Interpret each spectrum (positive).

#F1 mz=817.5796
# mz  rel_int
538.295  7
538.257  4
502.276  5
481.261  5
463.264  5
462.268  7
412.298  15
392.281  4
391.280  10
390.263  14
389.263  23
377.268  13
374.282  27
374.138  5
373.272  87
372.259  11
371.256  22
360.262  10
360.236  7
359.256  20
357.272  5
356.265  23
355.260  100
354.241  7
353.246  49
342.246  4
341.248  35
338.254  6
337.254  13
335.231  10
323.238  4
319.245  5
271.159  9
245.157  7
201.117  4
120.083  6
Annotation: Ion formula C48H81O10+; adduct and structure open. This scan alone may not settle the call. Elutes at 304 s.

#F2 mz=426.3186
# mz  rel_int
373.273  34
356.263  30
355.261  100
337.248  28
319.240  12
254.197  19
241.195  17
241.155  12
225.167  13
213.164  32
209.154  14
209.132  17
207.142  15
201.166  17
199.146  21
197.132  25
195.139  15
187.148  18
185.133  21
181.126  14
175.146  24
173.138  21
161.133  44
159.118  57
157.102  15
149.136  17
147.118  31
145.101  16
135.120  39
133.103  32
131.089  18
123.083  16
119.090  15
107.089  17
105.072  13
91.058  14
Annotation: Ion formula C24H44NO5+; adduct and structure open. This scan alone may not settle the call. Elutes at 309 s.

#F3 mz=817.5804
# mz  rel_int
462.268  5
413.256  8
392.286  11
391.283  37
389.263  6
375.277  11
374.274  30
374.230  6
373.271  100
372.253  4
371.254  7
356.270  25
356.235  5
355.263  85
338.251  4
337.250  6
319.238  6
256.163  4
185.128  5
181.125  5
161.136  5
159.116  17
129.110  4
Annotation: Ion formula C48H81O10+; adduct and structure open. Elutes at 311 s.
Assigned peaks: 413.256 C22H37O7+; 391.283 C24H39O4+; 356.270 C24H36O2+•; 355.263 C24H35O2+; 159.116 C12H15+

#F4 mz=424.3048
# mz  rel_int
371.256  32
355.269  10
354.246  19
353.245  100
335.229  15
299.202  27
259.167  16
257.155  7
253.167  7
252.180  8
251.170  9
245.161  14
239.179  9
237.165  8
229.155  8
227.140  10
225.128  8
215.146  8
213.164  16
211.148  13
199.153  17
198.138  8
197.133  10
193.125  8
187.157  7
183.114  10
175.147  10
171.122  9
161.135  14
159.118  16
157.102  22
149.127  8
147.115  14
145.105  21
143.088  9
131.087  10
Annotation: Likely formula C24H38O5 ([M+NH4]+, ion C24H42NO5+). Elutes at 314 s.

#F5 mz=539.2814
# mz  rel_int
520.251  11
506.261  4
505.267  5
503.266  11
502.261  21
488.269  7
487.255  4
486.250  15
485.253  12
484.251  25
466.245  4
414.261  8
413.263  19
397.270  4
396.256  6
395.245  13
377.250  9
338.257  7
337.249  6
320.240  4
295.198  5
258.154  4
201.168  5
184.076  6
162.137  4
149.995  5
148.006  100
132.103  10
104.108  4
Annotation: Neutral losses: 3 H2O to 485.253. Low-mass fragments fit 132.103 C6H14NO2+. Elutes at 318 s.

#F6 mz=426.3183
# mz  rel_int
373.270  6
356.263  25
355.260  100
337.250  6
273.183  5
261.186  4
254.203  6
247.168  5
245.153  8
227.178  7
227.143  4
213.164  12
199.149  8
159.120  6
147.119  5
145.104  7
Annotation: Ion formula C24H44NO5+; adduct and structure open. This scan alone may not settle the call. Elutes at 324 s.

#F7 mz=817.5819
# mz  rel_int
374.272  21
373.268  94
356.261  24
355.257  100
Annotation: Ion formula C48H81O10+; adduct and structure open. This scan alone may not settle the call. Some main peaks are unassigned, so the spectrum may be mixed. Elutes at 325 s.

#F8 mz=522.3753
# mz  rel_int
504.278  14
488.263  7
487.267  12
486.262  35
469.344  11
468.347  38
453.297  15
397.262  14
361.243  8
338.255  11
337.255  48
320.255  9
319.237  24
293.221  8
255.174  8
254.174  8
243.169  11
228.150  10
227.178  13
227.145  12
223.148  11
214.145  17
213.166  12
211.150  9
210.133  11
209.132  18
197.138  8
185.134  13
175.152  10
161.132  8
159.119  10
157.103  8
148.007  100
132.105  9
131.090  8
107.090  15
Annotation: Ion formula C30H52NO6+; adduct and structure open. This scan alone may not settle the call. Some main peaks are unassigned, so the spectrum may be mixed. Elutes at 338 s.

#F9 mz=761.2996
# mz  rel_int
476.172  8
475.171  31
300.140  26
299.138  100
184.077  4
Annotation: [M+H]+ of C39H44N4O12; a weak lead is Bilirubin glucuronide, C=CC1=C(C)C(=Cc2[nH]c(Cc3[nH]c(C=C4NC(=O)C(C)=C4C=C)c(C)c3CCC(=O)O)c(CCC(=O)OC3OC(C(=O)O)C(O)C(O)C3O)c2C)NC1=O or something close to it. Class: Tetrapyrroles and derivatives. Elutes at 342 s.
Candidates for C39H44N4O12 [M+H]+, with the chance of each: 23% Bilirubin glucuronide, C=CC1=C(C)C(=Cc2[nH]c(Cc3[nH]c(C=C4NC(=O)C(C)=C4C=C)c(C)c3CCC(=O)O)c(CCC(=O)OC3OC(C(=O)O)C(O)C(O)C3O)c2C)NC1=O; 21% mono(glucosyluronic acid)bilirubin, C=CC1=C(C)C(=Cc2[nH]c(Cc3[nH]c(C=C4NC(=O)C(C)=C4C=C)c(C)c3CCC(=O)OC3OC(C(=O)O)C(O)C(O)C3O)c(CCC(=O)O)c2C)NC1=O; 3% C=CC1=C(C)C(=Cc2[nH]c(Cc3[nH]c(C=C4NC(=O)C(C)=C4C=C)c(C)c3CCC(=O)O)c(CCC(=O)OC3C(O)C(O)OC(C(=O)O)C3O)c2C)NC1=O; 3% C=CC1=C(C)C(=Cc2[nH]c(Cc3[nH]c(C=C4NC(=O)C(C)=C4C=C)c(C)c3CCC(=O)O)c(CCC(=O)OC3C(O)OC(C(=O)O)C(O)C3O)c2C)NC1=O; 50% none of these
Assigned peaks: 475.171 C23H27N2O9+; 299.138 C17H19N2O3+

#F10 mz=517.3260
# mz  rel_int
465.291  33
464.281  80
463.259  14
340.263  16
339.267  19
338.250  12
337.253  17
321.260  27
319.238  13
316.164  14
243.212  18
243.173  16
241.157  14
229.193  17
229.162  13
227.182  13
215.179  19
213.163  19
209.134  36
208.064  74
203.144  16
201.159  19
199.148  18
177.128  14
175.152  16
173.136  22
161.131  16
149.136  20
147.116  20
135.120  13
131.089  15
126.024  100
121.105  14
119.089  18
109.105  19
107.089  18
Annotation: Best ion formula, uncertain: C26H49N2O6S+. Class: Steroids and steroid derivatives. Elutes at 350 s.
Candidates for C26H45NO6S [M+NH4]+, with the chance of each: 27% Taurodeoxycholic acid, CC(CCC(=O)NCCS(=O)(=O)O)C1CCC2C3CCC4CC(O)CCC4(C)C3CC(O)C12C; 8% CC(CCC(=O)NCCS(=O)(=O)O)C1CCC2C1C(C)CC1C2C(O)CC2CC(O)CCC21C; 4% CC(CCC(=O)NCCS(=O)(=O)O)C1CCC2C3C(O)CC4C(O)CCCC4(C)C3CCC12C; 61% none of these
Assigned peaks: 465.291 C26H43NO4S+•; 464.281 C26H42NO4S+ (2 H2O + NH3 lost); 340.263 C23H34NO+; 339.267 C24H35O+; 321.260 C21H37S+; 319.238 C19H31N2O2+; 316.164 C14H24N2O6+•; 243.173 C17H23O+; 229.162 C13H25OS+; 227.182 C14H27S+; 215.179 C16H23+; 213.163 C16H21+; 208.064 C7H14NO4S+; 201.159 C10H21N2O2+; 199.148 C15H19+; 177.128 C12H17O+; 175.152 C10H23S+; 173.136 C10H21S+; 131.089 C7H15S+; 126.024 C5H6N2S+•; 119.089 C6H15S+

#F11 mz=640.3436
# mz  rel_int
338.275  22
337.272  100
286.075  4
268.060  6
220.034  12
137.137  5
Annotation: Ion formula C29H55NO12P+; adduct and structure open. This scan alone may not settle the call. Elutes at 364 s.

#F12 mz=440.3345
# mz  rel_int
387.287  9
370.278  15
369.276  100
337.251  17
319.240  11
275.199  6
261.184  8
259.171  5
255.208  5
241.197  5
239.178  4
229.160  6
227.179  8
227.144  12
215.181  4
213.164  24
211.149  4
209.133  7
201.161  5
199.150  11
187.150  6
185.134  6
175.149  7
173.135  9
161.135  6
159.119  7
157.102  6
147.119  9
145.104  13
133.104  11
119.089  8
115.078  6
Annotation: Ion formula C25H46NO5+; adduct and structure open. This scan alone may not settle the call. Elutes at 365 s.

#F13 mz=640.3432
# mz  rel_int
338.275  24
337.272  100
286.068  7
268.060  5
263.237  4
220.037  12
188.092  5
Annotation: Likely formula C29H54NO12P ([M+H]+, ion C29H55NO12P+). Elutes at 365 s.

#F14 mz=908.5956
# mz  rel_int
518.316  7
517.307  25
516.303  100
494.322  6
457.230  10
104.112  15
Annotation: Best ion formula, uncertain: C50H87NO11P+. This scan alone may not settle the call. Elutes at 371 s.
Assigned peaks: 516.303 C30H45O5P+•; 494.322 C24H49NO7P+

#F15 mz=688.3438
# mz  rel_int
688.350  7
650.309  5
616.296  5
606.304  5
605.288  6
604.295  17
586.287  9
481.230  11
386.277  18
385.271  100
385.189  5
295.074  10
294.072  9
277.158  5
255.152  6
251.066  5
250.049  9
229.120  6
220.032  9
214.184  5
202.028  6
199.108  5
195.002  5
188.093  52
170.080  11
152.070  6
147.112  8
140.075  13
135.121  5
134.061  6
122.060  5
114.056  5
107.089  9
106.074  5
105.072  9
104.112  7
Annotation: [M+H]+ of C33H54NO12P; a weak lead is CCC=CCC=CCC=CCC=CCC=CCC=CCCC(=O)OC(CO)COP(=O)(O)OCCNCC1(O)OCC(O)C(O)C1O or something close to it. This scan alone may not settle the call. Elutes at 373 s.
Candidates for C33H54NO12P [M+H]+, with the chance of each: 27% CCC=CCC=CCC=CCC=CCC=CCC=CCCC(=O)OC(CO)COP(=O)(O)OCCNCC1(O)OCC(O)C(O)C1O; 24% CCC=CCC=CCC=CCC=CCC=CCC=CCCC(=O)OCC(O)COP(=O)(O)OCCNCC1(O)OCC(O)C(O)C1O; 49% none of these
Assigned peaks: 688.350 C33H55NO12P+ (precursor); 606.304 C28H49NO11P+ (C5H6O lost); 605.288 C32H46O9P+ (CH9NO3 lost); 385.271 C18H42O6P+; 294.072 C10H17NO7P+; 250.049 C8H13NO6P+; 229.120 C8H22O5P+; 170.080 C8H12NO3+; 134.061 C8H8NO+; 122.060 C7H8NO+

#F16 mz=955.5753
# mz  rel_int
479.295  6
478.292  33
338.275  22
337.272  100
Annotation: Best ion formula, uncertain: C46H89N2O14P2+. Elutes at 375 s.

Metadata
Organism or sample type: Mus musculus
MS platform: maXis 4G
Sample: material: duodenum; treatment: taurocholic acid gavage; extract: methanol-water (7:3)
Data set: Bile acids gavage experiment
